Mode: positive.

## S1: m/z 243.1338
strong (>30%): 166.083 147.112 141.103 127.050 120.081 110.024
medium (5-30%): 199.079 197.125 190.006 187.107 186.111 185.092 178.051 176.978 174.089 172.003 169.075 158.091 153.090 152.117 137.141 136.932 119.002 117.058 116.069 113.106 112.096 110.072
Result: Best ion formula, uncertain: C11H19N2O4+. A better scan would help confirm this. It comes off at 33 s.

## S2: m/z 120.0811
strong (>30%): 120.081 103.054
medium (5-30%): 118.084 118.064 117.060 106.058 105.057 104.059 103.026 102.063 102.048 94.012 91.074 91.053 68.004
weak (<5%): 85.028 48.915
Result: Best ion formula, uncertain: C8H10N+. A better scan would help confirm this. Estimated probability 0.89. It comes off at 34 s.
Peaks:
  120.081: C8H10N+ (precursor)
  103.054: C8H7+
  91.053: C7H7+

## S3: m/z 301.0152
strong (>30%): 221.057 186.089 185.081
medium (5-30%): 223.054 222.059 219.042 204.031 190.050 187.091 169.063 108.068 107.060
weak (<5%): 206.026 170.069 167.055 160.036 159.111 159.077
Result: Precursor loses SO3 to 221.057. Candidate ion formulas, none certain: C10H10ClN4O3S+ 0.16. It comes off at 42 s.

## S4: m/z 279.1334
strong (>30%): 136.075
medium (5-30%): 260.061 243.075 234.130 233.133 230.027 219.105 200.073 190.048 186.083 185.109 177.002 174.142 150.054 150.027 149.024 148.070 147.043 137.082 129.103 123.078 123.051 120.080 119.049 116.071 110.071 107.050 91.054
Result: Best ion formula, uncertain: C14H19N2O4+. Class: Carboxylic acids and derivatives. Estimated probability 0.57. It comes off at 46 s.
Peaks:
  190.048: C10H8NO3+
  150.054: C8H8NO2+
  149.024: C8H5O3+
  147.043: C9H7O2+
  136.075: C8H10NO+
  120.080: C8H10N+
  119.049: C8H7O+
  116.071: C5H10NO2+
  91.054: C7H7+

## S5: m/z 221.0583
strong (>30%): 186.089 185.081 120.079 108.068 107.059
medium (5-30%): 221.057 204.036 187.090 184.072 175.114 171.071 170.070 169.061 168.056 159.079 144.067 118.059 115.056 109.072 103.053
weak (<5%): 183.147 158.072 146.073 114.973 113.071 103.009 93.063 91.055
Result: Likely formula C10H9ClN4 ([M+H]+, ion C10H10ClN4+). Estimated probability 0.89. It comes off at 63 s.
Peaks:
  221.057: C10H10ClN4+ (precursor)
  186.089: C10H10N4+•
  185.081: C10H9N4+
  170.070: C10H8N3+
  159.079: C9H9N3+•
  158.072: C9H8N3+
  120.079: C8H10N+
  108.068: C6H8N2+•
  107.059: C6H7N2+
  103.053: C8H7+
Chance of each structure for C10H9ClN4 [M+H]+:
  4-N-(6-chloropyridazin-3-yl)benzene-1,4-diamine, Nc1ccc(Nc2ccc(Cl)nn2)cc1, p=27%
  4-N-(5-chloropyrimidin-2-yl)benzene-1,4-diamine, Nc1ccc(Nc2ncc(Cl)cn2)cc1, p=4%
  Nc1ccc(Nc2nccc(Cl)n2)cc1 (in silico), p=3%
  other, p=66%

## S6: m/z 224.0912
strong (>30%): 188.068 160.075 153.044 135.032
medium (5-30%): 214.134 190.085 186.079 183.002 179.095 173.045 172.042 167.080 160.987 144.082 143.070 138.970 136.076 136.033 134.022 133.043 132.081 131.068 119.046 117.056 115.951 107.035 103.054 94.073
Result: Likely formula C11H13NO4 ([M+H]+, ion C11H14NO4+). It comes off at 74 s.

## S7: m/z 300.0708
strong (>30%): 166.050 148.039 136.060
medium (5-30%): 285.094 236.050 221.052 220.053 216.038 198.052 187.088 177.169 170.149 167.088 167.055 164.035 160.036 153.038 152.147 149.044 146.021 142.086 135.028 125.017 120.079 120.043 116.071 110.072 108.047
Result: Best ion formula, uncertain: C12H14NO8+. Estimated probability 0.70. It comes off at 74 s.
Peaks:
  166.050: C8H8NO3+
  164.035: C8H6NO3+
  153.038: C4H9O6+
  148.039: C8H6NO2+
  136.060: C4H10NO4+
  135.028: C4H7O5+
  120.079: C8H10N+
  120.043: C7H6NO+
  116.071: C5H10NO2+

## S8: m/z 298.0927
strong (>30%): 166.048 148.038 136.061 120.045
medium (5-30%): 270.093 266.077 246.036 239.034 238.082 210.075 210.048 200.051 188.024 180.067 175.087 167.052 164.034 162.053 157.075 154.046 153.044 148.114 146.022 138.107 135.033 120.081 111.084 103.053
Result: Likely formula C13H15NO7 ([M+H]+, ion C13H16NO7+). A better scan would help confirm this. Estimated probability 0.77. It comes off at 77 s.
Peaks:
  210.075: C10H12NO4+
  164.034: C8H6NO3+
  148.038: C8H6NO2+
  120.081: C8H10N+
  120.045: C7H6NO+
  103.053: C8H7+

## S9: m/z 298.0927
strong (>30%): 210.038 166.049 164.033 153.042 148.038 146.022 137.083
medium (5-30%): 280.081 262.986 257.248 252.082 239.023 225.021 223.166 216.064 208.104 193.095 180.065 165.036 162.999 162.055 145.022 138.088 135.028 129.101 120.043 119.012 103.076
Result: Best ion formula, uncertain: C13H16NO7+. Estimated probability 0.69. It comes off at 89 s.
Peaks:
  280.081: C13H14NO6+
  216.064: C12H10NO3+
  210.038: C9H8NO5+
  180.065: C9H10NO3+
  166.049: C8H8NO3+
  164.033: C8H6NO3+
  162.055: C9H8NO2+
  153.042: C7H7NO3+•
  148.038: C8H6NO2+
  137.083: C8H11NO+•
  135.028: C4H7O5+
  120.043: C7H6NO+
  103.076: C5H11O2+

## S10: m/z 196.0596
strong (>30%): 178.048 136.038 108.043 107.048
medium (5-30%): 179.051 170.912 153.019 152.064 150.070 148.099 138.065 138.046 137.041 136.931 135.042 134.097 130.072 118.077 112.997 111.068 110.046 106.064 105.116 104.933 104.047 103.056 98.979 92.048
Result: Likely formula C9H9NO4 ([M+H]+, ion C9H10NO4+). It comes off at 106 s.

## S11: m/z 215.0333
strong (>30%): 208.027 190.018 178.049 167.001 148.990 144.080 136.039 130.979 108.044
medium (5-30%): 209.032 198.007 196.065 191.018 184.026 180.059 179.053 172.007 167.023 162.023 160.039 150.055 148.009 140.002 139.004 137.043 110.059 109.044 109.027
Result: Likely calcium adduct ion: CaC6H11N2O4+. Estimated probability 0.74. It comes off at 120 s.

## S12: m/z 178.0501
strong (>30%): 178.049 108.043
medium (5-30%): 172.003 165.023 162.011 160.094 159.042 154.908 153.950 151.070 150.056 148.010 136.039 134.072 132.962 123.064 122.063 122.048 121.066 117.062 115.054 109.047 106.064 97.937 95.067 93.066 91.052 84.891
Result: Best ion formula, uncertain: C9H8NO3+. It comes off at 122 s.

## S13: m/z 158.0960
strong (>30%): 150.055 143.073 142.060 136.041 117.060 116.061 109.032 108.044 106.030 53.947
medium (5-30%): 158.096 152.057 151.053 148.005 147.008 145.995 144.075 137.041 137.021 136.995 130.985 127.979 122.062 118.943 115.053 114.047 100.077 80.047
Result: Best ion formula, uncertain: C11H12N+. May be an in-source fragment. Much of the strong signal is not assigned to this ion. It comes off at 132 s.

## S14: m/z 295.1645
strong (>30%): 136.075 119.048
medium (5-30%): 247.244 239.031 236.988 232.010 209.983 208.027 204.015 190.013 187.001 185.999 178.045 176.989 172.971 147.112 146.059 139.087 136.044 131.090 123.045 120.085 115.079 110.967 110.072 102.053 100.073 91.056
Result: Likely formula C15H22N2O4 ([M+H]+, ion C15H23N2O4+). Much of the strong signal is not assigned to this ion. It comes off at 139 s.

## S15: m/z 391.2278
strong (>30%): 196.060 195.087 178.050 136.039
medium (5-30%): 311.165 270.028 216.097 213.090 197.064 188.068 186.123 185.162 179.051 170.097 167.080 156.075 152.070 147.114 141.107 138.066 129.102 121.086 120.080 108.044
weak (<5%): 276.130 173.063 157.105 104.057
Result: Small ions: 170.097 C12H12N+, 108.044 C6H6NO+. It comes off at 148 s.

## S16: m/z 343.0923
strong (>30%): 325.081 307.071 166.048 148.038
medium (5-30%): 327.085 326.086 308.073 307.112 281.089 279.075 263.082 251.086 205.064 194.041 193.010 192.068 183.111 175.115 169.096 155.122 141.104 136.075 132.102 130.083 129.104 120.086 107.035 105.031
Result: Best ion formula, uncertain: C17H15N2O6+. Estimated probability 0.53. It comes off at 159 s.
Peaks:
  325.081: C17H13N2O5+
  307.071: C17H11N2O4+
  281.089: C16H13N2O3+
  279.075: C16H11N2O3+
  263.082: C16H11N2O2+
  205.064: C15H9O+
  166.048: C8H8NO3+
  148.038: C8H6NO2+
  136.075: C8H10NO+
  107.035: C3H7O4+

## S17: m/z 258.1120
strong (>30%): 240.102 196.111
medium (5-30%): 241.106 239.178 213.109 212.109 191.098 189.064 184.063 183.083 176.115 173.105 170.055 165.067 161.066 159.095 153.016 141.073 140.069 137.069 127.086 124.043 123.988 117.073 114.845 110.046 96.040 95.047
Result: Likely formula C15H15NO3 ([M+H]+, ion C15H16NO3+). It comes off at 162 s.

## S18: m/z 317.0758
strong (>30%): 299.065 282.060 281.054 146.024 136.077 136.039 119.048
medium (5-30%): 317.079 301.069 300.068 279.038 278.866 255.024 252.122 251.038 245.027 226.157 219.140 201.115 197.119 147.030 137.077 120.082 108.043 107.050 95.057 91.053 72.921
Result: Precursor loses H2O to 299.065, 2 H2O to 281.054. Small ions: 107.050 C7H7O+. It comes off at 170 s.

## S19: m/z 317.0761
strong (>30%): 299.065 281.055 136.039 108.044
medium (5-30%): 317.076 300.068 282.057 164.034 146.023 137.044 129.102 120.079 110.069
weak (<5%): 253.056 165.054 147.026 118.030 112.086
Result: Precursor loses H2O to 299.065, 2 H2O to 281.055. It comes off at 177 s.

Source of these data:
Source: Homo sapiens
Acquired on: maXis
Preparation in this study: C18 reversed-phase LC-MS/MS, positive polarity, maXis instrument.
Material: stool
Method: C18 LC-MS/MS, positive mode, maXis
Clinical group: inflammatory bowel disease
Title: IBD Biobank Stool Samples - C18-LC-MS/MS Positive Polarity
Tags: Human, IBD, Stool
